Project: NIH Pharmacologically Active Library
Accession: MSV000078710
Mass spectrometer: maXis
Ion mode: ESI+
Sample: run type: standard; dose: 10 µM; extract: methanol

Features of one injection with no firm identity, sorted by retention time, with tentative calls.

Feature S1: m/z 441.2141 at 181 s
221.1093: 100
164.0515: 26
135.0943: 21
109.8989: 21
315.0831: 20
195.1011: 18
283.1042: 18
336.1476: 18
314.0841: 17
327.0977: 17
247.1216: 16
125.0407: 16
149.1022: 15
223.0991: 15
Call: Likely Morantel, Cc1ccsc1C=CC1=NCCCN1C or a close isomer (C12H16N2S, [2M+H]+). This ion alone may not settle the call. (p = 0.71).
Peak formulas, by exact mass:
125.0407 = C7H9S+
135.0943 = C5H15N2S+
164.0515 = C9H10NS+
221.1093 = C12H17N2S+
247.1216 = C17H15N2+
283.1042 = C12H19N4S2+
327.0977 = C18H19N2S2+

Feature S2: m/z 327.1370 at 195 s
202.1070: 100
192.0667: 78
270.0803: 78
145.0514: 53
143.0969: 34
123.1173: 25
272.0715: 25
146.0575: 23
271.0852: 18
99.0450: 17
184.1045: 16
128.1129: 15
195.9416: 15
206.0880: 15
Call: The ion is C18H20ClN4+. This scan alone may not settle the call. Some main peaks are unassigned, so the spectrum may be mixed.

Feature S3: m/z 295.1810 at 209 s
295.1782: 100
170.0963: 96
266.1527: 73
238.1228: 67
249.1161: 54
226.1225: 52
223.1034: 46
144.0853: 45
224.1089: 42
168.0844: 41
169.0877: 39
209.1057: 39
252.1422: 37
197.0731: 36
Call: Likely Vinburnine, CCC12CCCN3CCc4c(n(c5ccccc45)C(=O)C1)C32 (C19H22N2O, [M+H]+). (p = 0.77).
Peak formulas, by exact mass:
170.0963 = C12H12N+
209.1057 = C14H13N2+ loss of C5H10O
224.1089 = C15H14NO+ loss of C4H9N
226.1225 = C15H16NO+ loss of C4H7N
238.1228 = C16H16NO+ loss of C3H7N
266.1527 = C18H20NO+ loss of CH3N
295.1782 = C19H23N2O+ precursor
Possible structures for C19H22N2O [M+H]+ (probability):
0.77 Vinburnine, CCC12CCCN3CCc4c(n(c5ccccc45)C(=O)C1)C32
0.05 Tacamonine, CCC1CC2CC(=O)n3c4c(c5ccccc53)CCN(C1)C42
0.18 not listed

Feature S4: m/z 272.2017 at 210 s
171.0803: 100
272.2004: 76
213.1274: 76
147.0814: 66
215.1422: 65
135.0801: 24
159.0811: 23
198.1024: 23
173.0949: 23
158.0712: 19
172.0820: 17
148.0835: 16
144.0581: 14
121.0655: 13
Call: Likely Dextromethorphan, COc1ccc2c(c1)C13CCCCC1C(C2)N(C)CC3 (C18H25NO, [M+H]+). Class: Morphinans. (p = 0.82).
Peak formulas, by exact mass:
121.0655 = C8H9O+ methoxybenzyl
135.0801 = C9H11O+
147.0814 = C10H11O+
159.0811 = C11H11O+
171.0803 = C12H11O+
173.0949 = C12H13O+ loss of C6H13N
213.1274 = C15H17O+ loss of C3H9N
215.1422 = C15H19O+ loss of C3H7N
272.2004 = C18H26NO+ precursor
Possible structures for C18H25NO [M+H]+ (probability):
0.82 Dextromethorphan, COc1ccc2c(c1)C13CCCCC1C(C2)N(C)CC3
0.18 not listed

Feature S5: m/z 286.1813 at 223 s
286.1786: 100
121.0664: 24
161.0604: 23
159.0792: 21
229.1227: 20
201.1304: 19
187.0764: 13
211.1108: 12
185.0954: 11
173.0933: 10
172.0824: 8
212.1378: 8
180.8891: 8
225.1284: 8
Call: Best ion formula, uncertain: C18H24NO2+.

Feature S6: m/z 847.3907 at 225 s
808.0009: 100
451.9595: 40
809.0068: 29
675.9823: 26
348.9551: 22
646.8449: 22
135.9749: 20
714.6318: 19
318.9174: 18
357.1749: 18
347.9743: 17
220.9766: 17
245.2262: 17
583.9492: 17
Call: The ion is C46H56N4NaO10+. This ion alone may not settle the call. Some main peaks are unassigned, so the spectrum may be mixed.

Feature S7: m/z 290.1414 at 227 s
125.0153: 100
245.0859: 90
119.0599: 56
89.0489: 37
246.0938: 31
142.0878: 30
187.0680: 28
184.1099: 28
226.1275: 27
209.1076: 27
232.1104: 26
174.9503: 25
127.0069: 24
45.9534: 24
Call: Tentatively Chloropyramine, CN(C)CCN(Cc1ccc(Cl)cc1)c1ccccn1 (C16H20ClN3, [M+H]+). Class: Benzene and substituted derivatives. (p = 0.61).
Peak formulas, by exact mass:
119.0599 = C7H7N2+
125.0153 = C7H6Cl+
127.0069 = C5H4ClN2+
184.1099 = C13H14N+
209.1076 = C13H18Cl+ loss of C3H3N3
245.0859 = C14H14ClN2+ loss of C2H7N
Possible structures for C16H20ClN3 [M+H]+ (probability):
0.61 Chloropyramine, CN(C)CCN(Cc1ccc(Cl)cc1)c1ccccn1
0.04 CN(C)CCN(Cc1cccc(Cl)c1)c1ccccn1
0.35 not listed

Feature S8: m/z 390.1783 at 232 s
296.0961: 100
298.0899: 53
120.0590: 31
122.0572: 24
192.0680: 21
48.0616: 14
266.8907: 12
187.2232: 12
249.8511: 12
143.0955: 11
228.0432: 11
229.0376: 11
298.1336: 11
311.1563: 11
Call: The ion is C21H25N3NaO3+. This ion alone may not settle the call. Some main peaks are unassigned, so the spectrum may be mixed.
